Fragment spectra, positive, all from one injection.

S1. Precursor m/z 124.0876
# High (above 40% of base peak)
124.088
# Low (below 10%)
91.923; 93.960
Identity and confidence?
Ion formula probably C6H10N3+. A better scan would help confirm this. RT = 9.5 min

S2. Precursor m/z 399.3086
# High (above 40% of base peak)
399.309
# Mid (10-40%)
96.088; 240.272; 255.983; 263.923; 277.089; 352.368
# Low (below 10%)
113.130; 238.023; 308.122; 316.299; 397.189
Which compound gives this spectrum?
Ion formula probably C21H44NaO5+. Another ion of the same compound would help confirm this. RT = 7.0 min

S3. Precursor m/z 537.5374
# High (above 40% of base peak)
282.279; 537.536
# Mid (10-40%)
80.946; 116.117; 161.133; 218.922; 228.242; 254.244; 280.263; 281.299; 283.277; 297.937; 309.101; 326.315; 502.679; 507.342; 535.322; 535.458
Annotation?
[M+H]+ of C34H68N2O2; a weak lead is N-[2-(hexadecanoylamino)ethyl]hexadecanamide, CCCCCCCCCCCCCCCC(=O)NCCNC(=O)CCCCCCCCCCCCCCC or something close to it. A better scan would help confirm this. Estimated probability 0.59. RT = 8.8 min.
Peaks: 161.133 C12H17+; 280.263 C18H34NO+; 281.299 C18H37N2+; 282.279 C18H36NO+; 283.277 C17H35N2O+; 537.536 C34H69N2O2+ (precursor)
Possible structures for C34H68N2O2 [M+H]+ (probability): N-[2-(hexadecanoylamino)ethyl]hexadecanamide, CCCCCCCCCCCCCCCC(=O)NCCNC(=O)CCCCCCCCCCCCCCC: 59%; none of these: 41%

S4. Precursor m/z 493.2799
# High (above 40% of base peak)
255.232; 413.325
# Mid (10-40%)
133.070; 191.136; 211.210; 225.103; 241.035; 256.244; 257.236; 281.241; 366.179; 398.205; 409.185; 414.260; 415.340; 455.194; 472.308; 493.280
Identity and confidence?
[M+Na]+ of C22H46O8S; a weak lead is CCCCCCCCCCCCCCOCCOCCOCCOCCOS(=O)(=O)O or something close to it. Another ion of the same compound would help confirm this. Estimated probability 0.54. RT = 7.2 min.
Peaks: 133.070 C6H13OS+; 255.232 C16H31O2+; 409.185 C16H34NaO8S+ loss of C6H12; 413.325 C22H46NaO5+ loss of SO3; 493.280 C22H46NaO8S+ (precursor)

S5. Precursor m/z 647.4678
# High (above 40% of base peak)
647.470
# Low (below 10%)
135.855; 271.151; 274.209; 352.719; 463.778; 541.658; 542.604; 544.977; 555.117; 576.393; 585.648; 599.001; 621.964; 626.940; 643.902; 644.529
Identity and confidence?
Ion formula probably C33H68NaO10+. Another ion of the same compound would help confirm this. RT = 7.6 min

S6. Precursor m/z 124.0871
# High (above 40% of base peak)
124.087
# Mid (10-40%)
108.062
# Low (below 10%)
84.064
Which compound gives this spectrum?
Ion formula probably C6H10N3+. RT = 9.8 min

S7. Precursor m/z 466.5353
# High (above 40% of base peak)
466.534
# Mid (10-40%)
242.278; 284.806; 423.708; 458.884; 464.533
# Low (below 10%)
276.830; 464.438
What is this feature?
Ion formula probably C32H68N+. A better scan would help confirm this. RT = 8.2 min

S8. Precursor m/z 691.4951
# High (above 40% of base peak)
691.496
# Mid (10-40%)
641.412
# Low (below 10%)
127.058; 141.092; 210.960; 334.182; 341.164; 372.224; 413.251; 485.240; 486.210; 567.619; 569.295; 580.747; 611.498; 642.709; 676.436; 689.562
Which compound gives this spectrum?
Ion formula probably C35H72NaO11+. Another ion of the same compound would help confirm this. RT = 7.6 min

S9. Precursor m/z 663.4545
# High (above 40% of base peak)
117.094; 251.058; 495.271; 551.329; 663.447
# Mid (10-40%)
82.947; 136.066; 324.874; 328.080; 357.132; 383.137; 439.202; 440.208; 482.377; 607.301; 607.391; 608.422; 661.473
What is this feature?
[M+H]+ of C42H63O4P; a weak lead is Tris(2,4-di-tert-butylphenyl)phosphate, CC(C)(C)c1ccc(OP(=O)(Oc2ccc(C(C)(C)C)cc2C(C)(C)C)Oc2ccc(C(C)(C)C)cc2C(C)(C)C)c(C(C)(C)C)c1 or something close to it. RT = 8.6 min

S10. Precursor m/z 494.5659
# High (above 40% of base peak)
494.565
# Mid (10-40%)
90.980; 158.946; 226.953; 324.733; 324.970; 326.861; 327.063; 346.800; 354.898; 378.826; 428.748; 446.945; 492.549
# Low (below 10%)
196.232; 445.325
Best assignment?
Ion formula probably C34H72N+. A better scan would help confirm this. Much of the strong signal is not assigned to this ion. RT = 9.9 min

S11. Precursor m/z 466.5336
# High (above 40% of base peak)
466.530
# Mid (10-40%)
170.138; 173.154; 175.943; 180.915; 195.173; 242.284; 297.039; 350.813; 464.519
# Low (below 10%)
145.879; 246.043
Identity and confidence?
Ion formula probably C32H68N+. RT = 9.3 min

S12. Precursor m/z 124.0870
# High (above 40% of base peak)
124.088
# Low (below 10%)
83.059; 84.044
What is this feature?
The ion is C6H10N3+. A better scan would help confirm this. RT = 9.0 min

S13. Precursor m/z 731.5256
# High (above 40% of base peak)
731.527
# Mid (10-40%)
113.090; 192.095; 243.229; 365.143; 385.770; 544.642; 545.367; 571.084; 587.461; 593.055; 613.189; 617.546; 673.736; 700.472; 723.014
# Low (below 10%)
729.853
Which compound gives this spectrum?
Ion formula probably C38H76NaO11+. Another ion of the same compound would help confirm this. RT = 8.1 min

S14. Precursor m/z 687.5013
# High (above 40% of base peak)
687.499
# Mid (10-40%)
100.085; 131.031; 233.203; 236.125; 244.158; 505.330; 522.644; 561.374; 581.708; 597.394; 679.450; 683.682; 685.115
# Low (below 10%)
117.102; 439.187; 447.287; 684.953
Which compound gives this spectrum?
Low-mass fragments fit 117.102 C5H13N2O+, 100.085 C4H10N3+. No formula scored well. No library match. RT = 8.1 min

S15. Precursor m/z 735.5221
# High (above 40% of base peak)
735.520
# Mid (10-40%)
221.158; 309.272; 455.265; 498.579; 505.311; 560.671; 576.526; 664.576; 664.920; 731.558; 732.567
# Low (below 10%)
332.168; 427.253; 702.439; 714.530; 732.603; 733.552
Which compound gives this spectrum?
Ion formula probably C37H76NaO12+. Another ion of the same compound would help confirm this. RT = 7.6 min

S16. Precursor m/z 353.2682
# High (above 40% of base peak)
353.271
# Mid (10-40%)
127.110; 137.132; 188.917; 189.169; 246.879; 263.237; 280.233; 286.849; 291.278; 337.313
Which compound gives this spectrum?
Ion formula probably C19H38NaO4+. Another ion of the same compound would help confirm this. RT = 7.1 min

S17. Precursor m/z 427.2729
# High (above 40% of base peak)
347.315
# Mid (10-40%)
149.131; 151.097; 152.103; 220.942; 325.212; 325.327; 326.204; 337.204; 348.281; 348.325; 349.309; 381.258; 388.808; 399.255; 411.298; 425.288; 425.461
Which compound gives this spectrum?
The ion is C20H43O7S+. A better scan would help confirm this. Much of the strong signal is not assigned to this ion. RT = 7.1 min

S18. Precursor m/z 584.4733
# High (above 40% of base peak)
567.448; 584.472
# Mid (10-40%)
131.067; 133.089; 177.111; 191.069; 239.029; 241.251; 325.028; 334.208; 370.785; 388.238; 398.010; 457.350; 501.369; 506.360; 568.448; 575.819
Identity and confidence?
Ion formula probably C30H66NO9+. A better scan would help confirm this. RT = 7.3 min

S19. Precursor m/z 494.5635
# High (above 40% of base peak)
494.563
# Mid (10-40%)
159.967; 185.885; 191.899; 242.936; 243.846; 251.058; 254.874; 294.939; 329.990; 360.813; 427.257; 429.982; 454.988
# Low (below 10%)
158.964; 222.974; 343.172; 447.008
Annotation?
Ion formula probably C34H72N+. A better scan would help confirm this. Much of the strong signal is not assigned to this ion. RT = 9.9 min

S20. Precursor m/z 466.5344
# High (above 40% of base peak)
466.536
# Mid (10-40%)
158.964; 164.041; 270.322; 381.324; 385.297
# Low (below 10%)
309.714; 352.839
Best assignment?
Ion formula probably C32H68N+. A better scan would help confirm this. RT = 8.2 min

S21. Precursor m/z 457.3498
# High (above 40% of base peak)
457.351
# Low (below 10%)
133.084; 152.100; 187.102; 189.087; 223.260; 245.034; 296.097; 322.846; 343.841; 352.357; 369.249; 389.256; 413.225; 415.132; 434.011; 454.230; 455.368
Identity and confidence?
Ion formula probably C24H50NaO6+. Another ion of the same compound would help confirm this. RT = 7.4 min

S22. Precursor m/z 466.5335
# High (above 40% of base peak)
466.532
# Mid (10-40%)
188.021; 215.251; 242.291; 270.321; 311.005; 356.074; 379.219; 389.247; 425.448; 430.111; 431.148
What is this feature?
Ion formula probably C32H68N+. A better scan would help confirm this. Much of the strong signal is not assigned to this ion. RT = 8.2 min

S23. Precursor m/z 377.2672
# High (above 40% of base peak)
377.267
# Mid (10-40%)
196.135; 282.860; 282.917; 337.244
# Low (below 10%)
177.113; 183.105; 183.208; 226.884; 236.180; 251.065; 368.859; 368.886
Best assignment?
The ion is C21H38NaO4+. Another ion of the same compound would help confirm this. RT = 7.1 min

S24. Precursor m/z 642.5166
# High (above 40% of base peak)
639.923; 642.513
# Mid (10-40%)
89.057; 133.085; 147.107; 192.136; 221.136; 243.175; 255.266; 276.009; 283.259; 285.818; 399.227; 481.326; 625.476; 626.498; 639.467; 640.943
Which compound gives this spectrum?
The ion is C33H72NO10+. A better scan would help confirm this. RT = 7.6 min

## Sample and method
Sample origin: Homo sapiens
Acquired on: maXis
Clinical group: healthy
Method: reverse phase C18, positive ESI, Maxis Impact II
Time: Week 7
Material: skin swab, upper back
Dataset: Lululemon clothes study
